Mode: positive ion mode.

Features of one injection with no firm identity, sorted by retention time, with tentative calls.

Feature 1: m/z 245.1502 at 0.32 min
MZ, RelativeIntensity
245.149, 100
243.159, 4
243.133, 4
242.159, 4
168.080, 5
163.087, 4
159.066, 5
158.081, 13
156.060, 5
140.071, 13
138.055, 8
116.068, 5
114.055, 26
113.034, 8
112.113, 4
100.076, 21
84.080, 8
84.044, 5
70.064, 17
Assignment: C11H21N2O4+; most likely C11H20N2O4 as [M+H]+. No structure assigned. A better scan would help confirm this.
Peak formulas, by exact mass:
  84.044 C4H6NO+ loss of C7H15NO3
  100.076 C5H10NO+ loss of C6H11NO3
  112.113 C7H14N+ loss of C4H7NO4
  113.034 C4H5N2O2+ loss of C7H16O2
  114.055 C5H8NO2+ loss of C6H13NO2
  140.071 C7H10NO2+ loss of C4H11NO2
  158.081 C7H12NO3+ loss of C4H9NO
  163.087 C9H11N2O+ loss of C2H10O3
  245.149 precursor

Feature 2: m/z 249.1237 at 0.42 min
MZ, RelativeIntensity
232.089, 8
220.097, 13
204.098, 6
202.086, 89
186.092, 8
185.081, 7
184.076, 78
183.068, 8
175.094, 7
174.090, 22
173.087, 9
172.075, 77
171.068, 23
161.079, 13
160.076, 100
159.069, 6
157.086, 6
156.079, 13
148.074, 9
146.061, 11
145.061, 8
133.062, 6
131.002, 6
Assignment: Tentative formulas, best first: C13H17N2O3+ (score 0.55, explains 58%). Top candidate: [M+H]+ of C13H16N2O3. If C13H17N2O3+: assigned ions: 220.097 C12H14NO3+, 202.086 C12H12NO2+, 186.092 C12H12NO+, 184.076 C12H10NO+, 160.076 C10H10NO+, 157.086 C8H13O3+, 146.061 C9H8NO+, 145.061 C5H9N2O3+, 133.062 C4H9N2O3+.

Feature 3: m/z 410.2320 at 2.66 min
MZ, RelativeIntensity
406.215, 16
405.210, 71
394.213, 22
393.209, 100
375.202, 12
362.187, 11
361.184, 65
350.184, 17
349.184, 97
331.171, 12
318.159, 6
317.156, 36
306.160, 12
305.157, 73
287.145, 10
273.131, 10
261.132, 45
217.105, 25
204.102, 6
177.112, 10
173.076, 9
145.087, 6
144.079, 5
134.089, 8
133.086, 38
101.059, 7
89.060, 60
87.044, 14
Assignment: Fragments with one fitting formula: 145.087 C7H13O3+, 133.086 C6H13O3+, 89.060 C4H9O2+, 87.044 C4H7O2+. Often a marker: 133.086 (polyethylene glycol unit), 89.060 (polyethylene glycol unit); isomers are possible.
